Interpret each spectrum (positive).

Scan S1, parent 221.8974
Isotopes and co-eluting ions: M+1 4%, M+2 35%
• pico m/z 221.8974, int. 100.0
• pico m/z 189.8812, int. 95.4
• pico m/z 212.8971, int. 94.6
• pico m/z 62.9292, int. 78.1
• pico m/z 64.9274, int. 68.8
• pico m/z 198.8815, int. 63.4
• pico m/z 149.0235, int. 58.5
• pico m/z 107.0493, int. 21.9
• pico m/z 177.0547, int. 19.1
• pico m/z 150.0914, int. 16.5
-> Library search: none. No formula scored well. Retention time: 27.2 min. Energy setting: 53.

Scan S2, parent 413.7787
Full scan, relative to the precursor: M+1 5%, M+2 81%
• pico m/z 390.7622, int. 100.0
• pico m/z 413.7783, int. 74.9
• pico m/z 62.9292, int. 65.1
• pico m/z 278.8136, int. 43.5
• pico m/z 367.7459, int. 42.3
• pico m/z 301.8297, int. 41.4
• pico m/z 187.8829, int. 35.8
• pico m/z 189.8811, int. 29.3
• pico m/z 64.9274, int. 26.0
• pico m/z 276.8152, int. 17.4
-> Likely inorganic or metal-containing ion. (p = 0.80). Retention time: 27.3 min. Energy setting: 53.

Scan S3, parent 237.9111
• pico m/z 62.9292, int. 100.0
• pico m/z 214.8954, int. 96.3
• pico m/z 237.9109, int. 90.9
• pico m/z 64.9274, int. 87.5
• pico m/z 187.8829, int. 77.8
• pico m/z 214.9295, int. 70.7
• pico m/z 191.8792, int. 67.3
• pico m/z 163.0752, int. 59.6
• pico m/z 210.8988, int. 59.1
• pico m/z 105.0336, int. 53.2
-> Likely inorganic or metal-containing ion. (p = 0.80) The spectrum may be mixed. Retention time: 27.2 min. Energy setting: 53.

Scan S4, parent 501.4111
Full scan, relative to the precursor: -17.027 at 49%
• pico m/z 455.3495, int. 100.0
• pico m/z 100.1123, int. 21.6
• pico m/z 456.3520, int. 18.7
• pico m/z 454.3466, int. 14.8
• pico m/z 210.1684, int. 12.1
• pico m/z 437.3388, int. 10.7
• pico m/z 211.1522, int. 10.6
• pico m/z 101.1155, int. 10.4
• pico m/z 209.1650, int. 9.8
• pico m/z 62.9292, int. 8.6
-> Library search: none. No formula scored well. Fragments with one fitting formula: 100.1123 C6H14N+. Retention time: 27.3 min. Energy setting: 53.

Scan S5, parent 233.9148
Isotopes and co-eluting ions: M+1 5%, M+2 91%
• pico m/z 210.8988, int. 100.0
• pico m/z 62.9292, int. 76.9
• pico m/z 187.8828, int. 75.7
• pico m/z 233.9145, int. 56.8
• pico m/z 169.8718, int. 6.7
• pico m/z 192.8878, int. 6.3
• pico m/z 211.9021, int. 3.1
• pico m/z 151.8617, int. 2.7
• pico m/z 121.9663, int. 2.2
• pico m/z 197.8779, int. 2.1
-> Likely inorganic or metal-containing ion. (p = 0.80). Retention time: 27.1 min. Energy setting: 53.

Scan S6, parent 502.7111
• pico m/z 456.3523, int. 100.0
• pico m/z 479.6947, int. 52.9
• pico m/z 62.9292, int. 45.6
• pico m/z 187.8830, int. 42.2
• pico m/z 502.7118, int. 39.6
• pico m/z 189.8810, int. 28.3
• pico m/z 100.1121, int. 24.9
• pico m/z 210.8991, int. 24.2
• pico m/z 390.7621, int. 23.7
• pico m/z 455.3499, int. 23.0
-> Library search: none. No formula scored well. Fragments with one fitting formula: 100.1121 C6H14N+. Retention time: 27.3 min. Energy setting: 53.

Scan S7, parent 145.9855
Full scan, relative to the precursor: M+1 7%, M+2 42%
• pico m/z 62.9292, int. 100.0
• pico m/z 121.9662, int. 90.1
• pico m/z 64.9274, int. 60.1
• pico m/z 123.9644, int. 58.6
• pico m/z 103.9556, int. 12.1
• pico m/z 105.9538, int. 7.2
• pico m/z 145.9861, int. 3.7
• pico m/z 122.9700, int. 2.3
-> Likely inorganic or metal-containing ion. (p = 0.80). Retention time: 27.2 min. Energy setting: 53.

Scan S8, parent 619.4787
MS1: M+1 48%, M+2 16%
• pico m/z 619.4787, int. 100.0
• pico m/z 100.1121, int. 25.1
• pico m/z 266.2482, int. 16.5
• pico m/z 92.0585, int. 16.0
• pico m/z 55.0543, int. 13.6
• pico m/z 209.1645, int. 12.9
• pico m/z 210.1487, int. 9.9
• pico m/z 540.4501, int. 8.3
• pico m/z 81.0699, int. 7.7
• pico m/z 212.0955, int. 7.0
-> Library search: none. Candidate ion formulas, none certain: C35H63N4O5+, score 0.31. Fragments with one fitting formula: 100.1121 C6H14N+, 81.0699 C6H9+, 55.0543 C4H7+. Retention time: 27.3 min. Energy setting: 53.

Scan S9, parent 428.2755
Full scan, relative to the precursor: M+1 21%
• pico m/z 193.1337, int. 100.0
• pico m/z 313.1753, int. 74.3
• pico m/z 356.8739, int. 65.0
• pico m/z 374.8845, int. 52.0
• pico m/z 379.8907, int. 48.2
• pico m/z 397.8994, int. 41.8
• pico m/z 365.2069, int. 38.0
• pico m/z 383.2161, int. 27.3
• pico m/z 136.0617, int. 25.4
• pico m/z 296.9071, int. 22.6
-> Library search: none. No formula scored well. Fragments with one fitting formula: 136.0617 C5H6N5+. Retention time: 27.1 min. Energy setting: 53.

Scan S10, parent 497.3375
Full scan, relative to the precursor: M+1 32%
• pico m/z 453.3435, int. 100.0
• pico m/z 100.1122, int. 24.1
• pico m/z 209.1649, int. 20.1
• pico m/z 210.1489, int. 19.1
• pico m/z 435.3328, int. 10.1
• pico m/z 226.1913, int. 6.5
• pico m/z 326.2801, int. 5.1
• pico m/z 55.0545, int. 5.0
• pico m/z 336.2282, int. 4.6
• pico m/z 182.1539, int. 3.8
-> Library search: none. No formula scored well. Fragments with one fitting formula: 100.1122 C6H14N+, 55.0545 C4H7+. Retention time: 27.3 min. Energy setting: 53.

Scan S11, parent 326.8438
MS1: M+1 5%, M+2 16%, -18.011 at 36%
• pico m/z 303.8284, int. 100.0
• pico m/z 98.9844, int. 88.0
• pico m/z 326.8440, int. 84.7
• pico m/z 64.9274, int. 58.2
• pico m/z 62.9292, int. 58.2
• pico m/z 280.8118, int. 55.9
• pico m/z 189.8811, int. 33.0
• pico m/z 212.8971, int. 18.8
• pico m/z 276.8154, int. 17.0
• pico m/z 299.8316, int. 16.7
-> Likely inorganic or metal-containing ion. (p = 0.80). Retention time: 27.3 min. Energy setting: 53.

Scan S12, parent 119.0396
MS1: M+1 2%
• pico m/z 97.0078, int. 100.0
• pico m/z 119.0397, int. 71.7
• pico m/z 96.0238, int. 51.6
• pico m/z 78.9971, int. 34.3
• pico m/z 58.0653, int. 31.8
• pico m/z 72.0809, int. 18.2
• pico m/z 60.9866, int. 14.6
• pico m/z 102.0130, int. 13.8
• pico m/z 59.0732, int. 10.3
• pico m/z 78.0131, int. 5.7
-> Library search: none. No formula scored well. Precursor loses NH3 to 102.0130. Fragments with one fitting formula: 58.0653 C3H8N+. Retention time: 27.3 min. Energy setting: 53.

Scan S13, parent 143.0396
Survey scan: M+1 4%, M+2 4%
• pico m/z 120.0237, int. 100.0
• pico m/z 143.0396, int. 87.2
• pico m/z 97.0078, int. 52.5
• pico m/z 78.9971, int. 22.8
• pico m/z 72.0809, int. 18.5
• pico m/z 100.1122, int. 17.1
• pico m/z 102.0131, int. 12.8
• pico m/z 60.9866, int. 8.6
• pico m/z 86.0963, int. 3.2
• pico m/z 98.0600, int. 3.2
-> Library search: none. No formula scored well. Retention time: 27.2 min. Energy setting: 53.

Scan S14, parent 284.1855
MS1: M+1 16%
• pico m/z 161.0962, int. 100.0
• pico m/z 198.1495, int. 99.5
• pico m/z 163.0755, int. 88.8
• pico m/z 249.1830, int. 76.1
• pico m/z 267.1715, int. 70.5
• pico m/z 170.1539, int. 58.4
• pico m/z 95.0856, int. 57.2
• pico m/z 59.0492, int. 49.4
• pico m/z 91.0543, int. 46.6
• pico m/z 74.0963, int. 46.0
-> Best ion formula, uncertain: C15H26NO4+. Much of the strong signal is not assigned to this ion. Retention time: 27.2 min. Energy setting: 53.

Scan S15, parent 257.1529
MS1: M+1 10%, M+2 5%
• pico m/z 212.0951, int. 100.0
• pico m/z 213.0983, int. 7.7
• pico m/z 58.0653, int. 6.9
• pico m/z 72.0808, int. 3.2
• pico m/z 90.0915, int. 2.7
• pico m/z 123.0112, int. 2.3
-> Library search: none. No formula scored well. Precursor loses C2H7N to 212.0951. Fragments with one fitting formula: 58.0653 C3H8N+. Retention time: 27.2 min. Energy setting: 53.

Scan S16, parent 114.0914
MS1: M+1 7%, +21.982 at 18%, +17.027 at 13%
• pico m/z 72.0808, int. 100.0 "C4H10N+ loss of C2H2O"
• pico m/z 114.0914, int. 89.7 "C6H12NO+ (precursor)"
• pico m/z 95.0605, int. 47.4
• pico m/z 70.0652, int. 16.9 "C4H8N+ loss of C2H4O"
• pico m/z 96.0809, int. 14.1 "C6H10N+ loss of H2O"
• pico m/z 55.0545, int. 12.4 "C4H7+ loss of C2H5NO"
• pico m/z 96.0638, int. 6.6
• pico m/z 79.0543, int. 6.0 "C6H7+ loss of H2O + NH3"
• pico m/z 98.0966, int. 5.7
• pico m/z 69.0699, int. 5.1 "C5H9+ loss of CH3NO"
-> Ion C6H12NO+, likely [M+H]+ of C6H11NO; structure open. (p = 0.73). Retention time: 27.2 min. Energy setting: 53.

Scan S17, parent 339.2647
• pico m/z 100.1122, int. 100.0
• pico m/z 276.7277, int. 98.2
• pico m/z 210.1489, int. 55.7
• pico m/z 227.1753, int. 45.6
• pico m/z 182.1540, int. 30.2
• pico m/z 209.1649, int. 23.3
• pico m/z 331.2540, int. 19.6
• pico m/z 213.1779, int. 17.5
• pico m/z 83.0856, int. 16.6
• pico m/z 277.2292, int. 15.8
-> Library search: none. No formula scored well. Fragments with one fitting formula: 100.1122 C6H14N+, 83.0856 C6H11+. Retention time: 27.2 min. Energy setting: 53.

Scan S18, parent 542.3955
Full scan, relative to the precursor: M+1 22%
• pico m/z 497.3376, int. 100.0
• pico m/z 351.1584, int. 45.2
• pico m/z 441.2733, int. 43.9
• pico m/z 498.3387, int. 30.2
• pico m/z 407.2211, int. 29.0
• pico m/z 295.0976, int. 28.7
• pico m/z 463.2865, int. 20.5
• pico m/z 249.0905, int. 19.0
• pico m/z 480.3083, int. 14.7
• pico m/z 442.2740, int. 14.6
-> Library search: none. No formula scored well. Precursor loses C2H7N to 497.3376. Retention time: 27.2 min. Energy setting: 53.

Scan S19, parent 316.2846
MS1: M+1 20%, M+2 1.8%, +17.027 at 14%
• pico m/z 106.0864, int. 100.0 "C4H12NO2+"
• pico m/z 88.0758, int. 46.5 "C4H10NO+"
• pico m/z 316.2846, int. 27.2 "C18H38NO3+ (precursor)"
• pico m/z 70.0652, int. 13.2 "C4H8N+"
• pico m/z 255.2316, int. 11.9 "C16H31O2+ loss of C2H7NO"
• pico m/z 62.9292, int. 11.3
• pico m/z 289.0969, int. 9.3
• pico m/z 64.9274, int. 8.7
• pico m/z 189.8810, int. 4.4
• pico m/z 57.0701, int. 4.2 "C4H9+"
-> [M+H]+ of C18H37NO3; a weak lead is N,N-bis(2-hydroxyethyl)tetradecanamide, CCCCCCCCCCCCCC(=O)N(CCO)CCO or something close to it. Likely class: Fatty Acyls. (p = 0.70). Retention time: 27.2 min. Energy setting: 53.
Candidates for C18H37NO3 [M+H]+, with the chance of each: N,N-bis(2-hydroxyethyl)tetradecanamide, CCCCCCCCCCCCCC(=O)N(CCO)CCO (0.70); none of these (0.30)

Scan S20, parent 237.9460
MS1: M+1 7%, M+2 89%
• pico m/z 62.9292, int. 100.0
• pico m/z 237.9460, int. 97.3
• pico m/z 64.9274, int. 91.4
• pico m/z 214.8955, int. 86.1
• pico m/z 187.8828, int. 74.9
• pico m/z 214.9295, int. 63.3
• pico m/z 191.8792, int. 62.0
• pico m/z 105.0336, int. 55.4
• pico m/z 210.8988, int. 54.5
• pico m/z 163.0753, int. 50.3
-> Likely inorganic or metal-containing ion. (p = 0.80). Retention time: 27.2 min. Energy setting: 53.

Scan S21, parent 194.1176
• pico m/z 194.1175, int. 100.0 "C11H16NO2+ (precursor)"
• pico m/z 176.9615, int. 68.1
• pico m/z 107.0493, int. 49.8 "C7H7O+ loss of C4H9NO"
• pico m/z 72.0808, int. 49.0 "C4H10N+"
• pico m/z 135.0441, int. 41.7 "C8H7O2+ loss of C3H9N"
• pico m/z 58.0653, int. 18.2 "C3H8N+"
• pico m/z 147.0806, int. 15.5 "C10H11O+ loss of CH5NO"
• pico m/z 123.0111, int. 13.3
• pico m/z 91.0544, int. 12.9 "C7H7+"
• pico m/z 163.0753, int. 11.4 "C10H11O2+ loss of CH5N"
-> Ion C11H16NO2+, likely [M+H]+ of C11H15NO2; structure open. (p = 0.70) The spectrum may be mixed. Retention time: 27.1 min. Energy setting: 53.

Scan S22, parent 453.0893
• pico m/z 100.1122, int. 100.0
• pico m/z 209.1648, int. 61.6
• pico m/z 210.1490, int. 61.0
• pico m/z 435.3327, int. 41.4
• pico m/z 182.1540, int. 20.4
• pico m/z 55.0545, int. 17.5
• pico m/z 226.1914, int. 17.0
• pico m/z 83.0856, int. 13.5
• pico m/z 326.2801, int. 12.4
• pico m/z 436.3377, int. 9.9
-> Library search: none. No formula scored well. Fragments with one fitting formula: 100.1122 C6H14N+, 83.0856 C6H11+, 55.0545 C4H7+. The spectrum may be mixed. Retention time: 27.3 min. Energy setting: 53.

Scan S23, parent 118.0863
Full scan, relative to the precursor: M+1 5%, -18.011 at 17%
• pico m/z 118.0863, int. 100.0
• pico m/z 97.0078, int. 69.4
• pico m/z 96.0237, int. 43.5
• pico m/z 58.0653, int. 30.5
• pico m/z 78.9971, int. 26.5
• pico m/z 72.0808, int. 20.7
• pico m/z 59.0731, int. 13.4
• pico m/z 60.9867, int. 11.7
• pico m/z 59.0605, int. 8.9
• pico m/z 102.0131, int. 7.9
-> Best ion formula, uncertain: C5H12NO2+. Retention time: 27.1 min. Energy setting: 53.

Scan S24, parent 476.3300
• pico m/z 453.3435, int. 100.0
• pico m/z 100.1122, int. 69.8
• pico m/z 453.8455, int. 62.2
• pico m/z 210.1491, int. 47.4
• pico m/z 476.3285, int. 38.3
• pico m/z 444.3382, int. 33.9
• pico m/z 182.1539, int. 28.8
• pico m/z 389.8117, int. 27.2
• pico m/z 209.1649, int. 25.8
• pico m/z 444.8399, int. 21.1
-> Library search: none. No formula scored well. Fragments with one fitting formula: 100.1122 C6H14N+. The spectrum may be mixed. Retention time: 27.3 min. Energy setting: 53.

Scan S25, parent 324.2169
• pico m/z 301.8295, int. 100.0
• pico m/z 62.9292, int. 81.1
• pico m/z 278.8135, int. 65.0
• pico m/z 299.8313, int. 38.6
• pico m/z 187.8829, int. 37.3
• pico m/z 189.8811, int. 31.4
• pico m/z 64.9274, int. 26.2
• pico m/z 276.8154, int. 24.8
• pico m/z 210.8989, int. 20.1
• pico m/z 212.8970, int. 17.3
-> Best ion formula, uncertain: C18H30NO4+. Much of the strong signal is not assigned to this ion. The spectrum may be mixed. Retention time: 27.3 min. Energy setting: 53.

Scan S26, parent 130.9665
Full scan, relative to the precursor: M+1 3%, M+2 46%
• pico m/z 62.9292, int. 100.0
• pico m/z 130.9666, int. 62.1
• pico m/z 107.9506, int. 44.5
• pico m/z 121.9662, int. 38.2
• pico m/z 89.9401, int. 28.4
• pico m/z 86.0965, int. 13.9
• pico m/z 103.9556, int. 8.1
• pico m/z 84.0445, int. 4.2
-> Probably not a sample metabolite as such: copper adduct ion, CuC3H4N2+. (p = 0.96). Retention time: 27.2 min. Energy setting: 53.

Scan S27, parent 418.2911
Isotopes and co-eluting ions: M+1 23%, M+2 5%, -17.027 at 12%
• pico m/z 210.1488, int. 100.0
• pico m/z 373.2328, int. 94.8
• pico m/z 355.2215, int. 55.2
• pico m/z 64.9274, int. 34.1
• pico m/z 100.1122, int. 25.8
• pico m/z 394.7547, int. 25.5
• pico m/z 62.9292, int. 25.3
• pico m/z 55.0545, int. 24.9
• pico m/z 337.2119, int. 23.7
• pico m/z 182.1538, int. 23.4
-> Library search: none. No formula scored well. Precursor loses C2H7N to 373.2328. Fragments with one fitting formula: 100.1122 C6H14N+, 55.0545 C4H7+. Retention time: 27.1 min. Energy setting: 53.

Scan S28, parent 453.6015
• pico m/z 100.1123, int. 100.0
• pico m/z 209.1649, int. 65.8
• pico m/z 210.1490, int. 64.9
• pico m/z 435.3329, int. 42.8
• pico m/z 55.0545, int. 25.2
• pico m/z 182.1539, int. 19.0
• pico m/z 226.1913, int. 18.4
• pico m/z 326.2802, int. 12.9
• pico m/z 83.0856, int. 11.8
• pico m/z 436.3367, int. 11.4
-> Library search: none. No formula scored well. Fragments with one fitting formula: 100.1123 C6H14N+, 83.0856 C6H11+, 55.0545 C4H7+. The spectrum may be mixed. Retention time: 27.3 min. Energy setting: 53.

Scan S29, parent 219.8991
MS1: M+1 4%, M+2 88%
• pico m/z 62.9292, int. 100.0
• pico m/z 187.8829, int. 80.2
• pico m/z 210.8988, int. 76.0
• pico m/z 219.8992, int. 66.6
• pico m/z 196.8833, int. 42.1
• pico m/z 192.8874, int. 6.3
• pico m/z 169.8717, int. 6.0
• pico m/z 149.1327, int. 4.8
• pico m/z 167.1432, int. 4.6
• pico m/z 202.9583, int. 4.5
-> Likely inorganic or metal-containing ion. (p = 0.80). Retention time: 27.1 min. Energy setting: 53.

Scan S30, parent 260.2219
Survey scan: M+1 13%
• pico m/z 106.0864, int. 100.0 "C4H12NO2+ (*N(CCO)CCO)"
• pico m/z 88.0758, int. 53.1 "C4H10NO+"
• pico m/z 260.2224, int. 19.6 "C14H30NO3+ (precursor)"
• pico m/z 70.0653, int. 15.1 "C4H8N+"
• pico m/z 199.1692, int. 14.7 "C12H23O2+ loss of C2H7NO"
• pico m/z 214.0899, int. 14.2
• pico m/z 198.1488, int. 9.0 "C11H20NO2+ loss of C3H10O"
• pico m/z 67.0544, int. 6.2 "C5H7+"
• pico m/z 215.1760, int. 5.6
• pico m/z 91.0545, int. 5.5 "C7H7+"
-> Likely N,N-bis(2-hydroxyethyl)decanamide, CCCCCCCCCC(=O)N(CCO)CCO (C14H29NO3, [M+H]+). (p = 0.74). Retention time: 27.2 min. Energy setting: 53.
Candidates for C14H29NO3 [M+H]+, with the chance of each: N,N-bis(2-hydroxyethyl)decanamide, CCCCCCCCCC(=O)N(CCO)CCO (0.74); none of these (0.26)

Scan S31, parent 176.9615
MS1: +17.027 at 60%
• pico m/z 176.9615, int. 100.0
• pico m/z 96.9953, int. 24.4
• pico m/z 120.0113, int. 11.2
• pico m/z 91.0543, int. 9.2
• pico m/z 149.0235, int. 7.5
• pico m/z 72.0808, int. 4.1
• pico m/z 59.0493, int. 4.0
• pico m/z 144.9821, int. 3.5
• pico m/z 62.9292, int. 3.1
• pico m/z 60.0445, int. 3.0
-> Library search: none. No formula scored well. Precursor loses HPO3 to 96.9953. Retention time: 27.1 min. Energy setting: 53.

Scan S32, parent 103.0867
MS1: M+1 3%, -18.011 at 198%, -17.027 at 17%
• pico m/z 62.9292, int. 100.0
• pico m/z 59.0606, int. 58.0 "C2H7N2+ loss of C2H4O"
• pico m/z 58.0654, int. 35.4 "C3H8N+ loss of CH3NO"
• pico m/z 86.0600, int. 12.7 "C4H8NO+ loss of NH3"
• pico m/z 74.0601, int. 12.1 "C3H8NO+ loss of CH3N"
• pico m/z 85.0283, int. 5.7
• pico m/z 97.0078, int. 4.8
• pico m/z 85.0761, int. 4.8 "C4H9N2+ loss of H2O"
• pico m/z 60.0446, int. 3.7
• pico m/z 57.0700, int. 3.3
-> Best ion formula, uncertain: C4H11N2O+. (p = 0.65). Retention time: 27.1 min. Energy setting: 53.

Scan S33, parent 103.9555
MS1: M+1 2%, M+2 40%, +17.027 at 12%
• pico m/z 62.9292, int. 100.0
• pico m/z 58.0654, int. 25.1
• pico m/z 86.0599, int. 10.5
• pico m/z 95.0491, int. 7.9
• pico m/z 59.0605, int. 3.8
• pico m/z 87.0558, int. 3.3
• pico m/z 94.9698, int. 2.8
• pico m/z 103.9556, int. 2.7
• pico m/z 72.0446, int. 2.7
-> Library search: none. No formula scored well. Retention time: 27.2 min. Energy setting: 53.

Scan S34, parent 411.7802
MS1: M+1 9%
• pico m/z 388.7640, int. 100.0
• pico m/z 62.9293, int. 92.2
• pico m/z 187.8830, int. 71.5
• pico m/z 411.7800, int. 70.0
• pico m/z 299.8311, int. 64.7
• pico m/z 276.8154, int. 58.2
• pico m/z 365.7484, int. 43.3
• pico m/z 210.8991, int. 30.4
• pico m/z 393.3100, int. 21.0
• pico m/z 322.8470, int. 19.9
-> Likely inorganic or metal-containing ion. (p = 0.80). Retention time: 27.3 min. Energy setting: 53.

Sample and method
Instrument: Thermo Q Exactive Orbitrap
Study design: Ovarian cancer cell lines OVCAR-5 and CaOV3 and their carboplatin-resistant derivatives were compared by untargeted metabolomics to find features of chemoresistance. Media-only controls, extraction blanks and pooled QCs were also run.
Sample metadata: method: MS/MS positive mode; run type: pooled QC; chromatography: HILIC; SeQuant ZIC-pHILIC (150 x 4.2 mm, 5 um); material: Cultured cells
Title: Chemoresistant Cancer Cell Lines are Characterized by Migratory, Amino Acid Metabolism, Protein Catabolism and IFN1 Signalling Perturbations
